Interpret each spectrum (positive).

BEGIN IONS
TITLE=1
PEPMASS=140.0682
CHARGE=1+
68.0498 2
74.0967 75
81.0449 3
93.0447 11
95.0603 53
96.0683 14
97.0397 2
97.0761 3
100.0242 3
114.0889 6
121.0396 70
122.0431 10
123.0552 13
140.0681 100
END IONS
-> Ion formula probably C5H11NNaO2+. May be an in-source fragment. Some main peaks are unassigned, so the spectrum may be mixed. Retention time: 0.3 min.

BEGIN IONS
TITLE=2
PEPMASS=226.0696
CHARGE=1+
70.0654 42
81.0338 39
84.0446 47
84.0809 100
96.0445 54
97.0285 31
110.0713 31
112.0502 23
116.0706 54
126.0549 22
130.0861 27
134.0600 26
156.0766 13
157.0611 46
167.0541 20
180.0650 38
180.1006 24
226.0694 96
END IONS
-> Precursor loses CH2O2 to 180.0650. Low-mass fragments fit 157.0611 C6H9N2O3+, 156.0766 C6H10N3O2+, 130.0861 C6H12NO2+, 126.0549 C6H8NO2+, 116.0706 C5H10NO2+, 110.0713 C5H8N3+, 97.0285 C5H5O2+, 96.0445 C5H6NO+, 84.0809 C5H10N+, 84.0446 C4H6NO+, 81.0338 C5H5O+, 70.0654 C4H8N+. Often a marker: 110.0713 (histidine immonium), 84.0809 (lysine or pipecolate immonium), 84.0446 (glutamate or glutamine fragment); isomers are possible. Retention time: 0.3 min.

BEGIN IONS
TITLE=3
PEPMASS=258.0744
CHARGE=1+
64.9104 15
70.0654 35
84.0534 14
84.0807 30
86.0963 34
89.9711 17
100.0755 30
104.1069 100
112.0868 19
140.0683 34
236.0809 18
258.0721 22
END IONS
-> Low-mass fragments fit 112.0868 C5H10N3+, 104.1069 C5H14NO+, 100.0755 C5H10NO+, 86.0963 C5H12N+, 84.0807 C5H10N+, 70.0654 C4H8N+. Often a marker: 104.1069 (choline), 86.0963 (leucine or isoleucine immonium), 84.0807 (lysine or pipecolate immonium); isomers are possible. Retention time: 0.6 min.

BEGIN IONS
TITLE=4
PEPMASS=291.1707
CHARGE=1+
67.0545 3
80.9384 2
93.0697 3
108.9453 2
109.0649 3
135.0806 12 C9H11O+
140.0319 3
149.0969 5 C10H13O+
166.0863 100 C9H12NO2+
217.1592 3
258.0467 3
273.1833 6
END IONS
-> Ion formula probably C16H23N2O3+. This scan alone may not settle the call. Retention time: 3.0 min.

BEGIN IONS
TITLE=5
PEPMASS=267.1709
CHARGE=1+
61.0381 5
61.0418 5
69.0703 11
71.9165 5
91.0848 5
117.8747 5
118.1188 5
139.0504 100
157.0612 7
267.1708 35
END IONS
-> Low-mass fragments fit 157.0612 C6H9N2O3+, 139.0504 C6H7N2O2+, 69.0703 C5H9+. Ranked ion formulas (unconfirmed): C14H23N2O3+ (score 0.15, explains 54%). Retention time: 3.1 min.

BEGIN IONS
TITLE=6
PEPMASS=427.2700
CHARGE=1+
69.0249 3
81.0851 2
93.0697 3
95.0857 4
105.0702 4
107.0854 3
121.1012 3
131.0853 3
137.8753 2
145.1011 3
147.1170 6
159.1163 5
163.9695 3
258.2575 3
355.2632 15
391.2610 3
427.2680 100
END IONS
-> Low-mass fragments fit 159.1163 C12H15+, 147.1170 C11H15+, 145.1011 C11H13+, 131.0853 C10H11+, 121.1012 C9H13+, 107.0854 C8H11+, 105.0702 C8H9+, 95.0857 C7H11+, 93.0697 C7H9+. Ranked ion formulas (unconfirmed): C24H35N4O3+ (score 0.44, explains 68%). Retention time: 4.3 min.

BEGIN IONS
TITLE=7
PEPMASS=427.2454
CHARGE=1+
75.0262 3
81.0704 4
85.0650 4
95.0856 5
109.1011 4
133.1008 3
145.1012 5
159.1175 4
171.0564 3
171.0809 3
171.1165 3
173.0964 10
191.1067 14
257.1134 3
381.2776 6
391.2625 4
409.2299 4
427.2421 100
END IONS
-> Low-mass fragments fit 171.1165 C13H15+, 145.1012 C11H13+, 133.1008 C10H13+, 109.1011 C8H13+, 95.0856 C7H11+, 85.0650 C5H9O+, 81.0704 C6H9+. Retention time: 4.5 min.

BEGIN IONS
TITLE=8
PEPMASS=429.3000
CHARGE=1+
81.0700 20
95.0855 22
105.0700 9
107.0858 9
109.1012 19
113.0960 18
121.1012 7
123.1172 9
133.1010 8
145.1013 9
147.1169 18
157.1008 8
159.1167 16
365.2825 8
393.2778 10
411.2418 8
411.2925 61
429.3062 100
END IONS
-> Low-mass fragments fit 159.1167 C12H15+, 157.1008 C12H13+, 147.1169 C11H15+, 145.1013 C11H13+, 133.1010 C10H13+, 123.1172 C9H15+, 121.1012 C9H13+, 113.0960 C7H13O+, 109.1012 C8H13+, 107.0858 C8H11+, 105.0700 C8H9+, 95.0855 C7H11+, 81.0700 C6H9+. Retention time: 4.6 min.

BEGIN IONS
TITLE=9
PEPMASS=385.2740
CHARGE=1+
81.0698 6 C6H9+
95.0854 8 C7H11+
105.0700 8 C8H9+
107.0853 6 C8H11+
119.0856 8 C9H11+
121.1010 11 C9H13+
145.1011 9 C11H13+
147.1168 6 C11H15+
159.1169 23 C12H15+
161.1322 10 C12H17+
166.0002 5
173.1324 11 C13H17+
211.1490 6 C16H19+
245.1538 7 C16H21O2+
259.1701 5 C17H23O2+
367.2242 7
367.2663 37
385.2750 100 precursor
END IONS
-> Composition C25H37O3+; not identified further. Retention time: 4.7 min.

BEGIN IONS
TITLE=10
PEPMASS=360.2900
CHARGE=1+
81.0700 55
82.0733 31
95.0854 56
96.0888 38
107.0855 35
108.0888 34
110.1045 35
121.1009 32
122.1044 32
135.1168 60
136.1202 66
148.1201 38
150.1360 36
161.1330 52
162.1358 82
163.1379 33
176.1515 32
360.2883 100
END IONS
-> Ion formula probably C23H38NO2+. This scan alone may not settle the call. Retention time: 5.1 min.

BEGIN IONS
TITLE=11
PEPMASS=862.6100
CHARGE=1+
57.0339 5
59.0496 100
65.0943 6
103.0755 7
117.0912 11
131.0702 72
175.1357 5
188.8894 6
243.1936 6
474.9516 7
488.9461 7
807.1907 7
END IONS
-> Low-mass fragments fit 131.0702 C6H11O3+, 117.0912 C6H13O2+, 103.0755 C5H11O2+, 59.0496 C3H7O+, 57.0339 C3H5O+. Retention time: 6.4 min.

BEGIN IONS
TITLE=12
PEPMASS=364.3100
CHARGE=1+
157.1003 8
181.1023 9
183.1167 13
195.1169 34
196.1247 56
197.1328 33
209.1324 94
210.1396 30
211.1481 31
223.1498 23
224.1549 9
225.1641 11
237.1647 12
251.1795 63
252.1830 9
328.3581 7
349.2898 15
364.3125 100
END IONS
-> No annotation. Retention time: 9.5 min.

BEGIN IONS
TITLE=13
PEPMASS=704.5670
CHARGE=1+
57.0706 12 C4H9+
71.0862 8 C5H11+
85.0962 6
85.1017 12 C6H13+
91.9091 11
95.0861 11 C7H11+
109.1012 7 C8H13+
245.9186 7
299.2570 34 C18H35O3+
313.2726 100 C19H37O3+
441.1754 8
605.6993 8
END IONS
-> Ion formula probably C39H78NO9+. Retention time: 10.1 min.

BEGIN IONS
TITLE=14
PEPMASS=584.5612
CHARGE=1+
52.0590 4
52.9598 5
57.0705 11 C4H9+
60.0449 100 C2H6NO+
95.0853 7 C7H11+
264.2685 34 C18H34N+
270.0462 7
282.2788 55 C18H36NO+
300.2903 30 C18H38NO2+
506.3700 7
548.5448 8
566.5516 39 C36H72NO3+ (loss of H2O)
END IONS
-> C36H74NO4+; most likely C36H73NO4 as [M+H]+. No structure assigned. Retention time: 10.9 min.

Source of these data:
Organism or sample type: Rattus
Instrument: Q Exactive
Preparation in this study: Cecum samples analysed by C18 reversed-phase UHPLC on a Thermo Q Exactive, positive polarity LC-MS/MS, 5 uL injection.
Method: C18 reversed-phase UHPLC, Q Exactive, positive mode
Material: cecum
Project: SEED - Rat Cecum
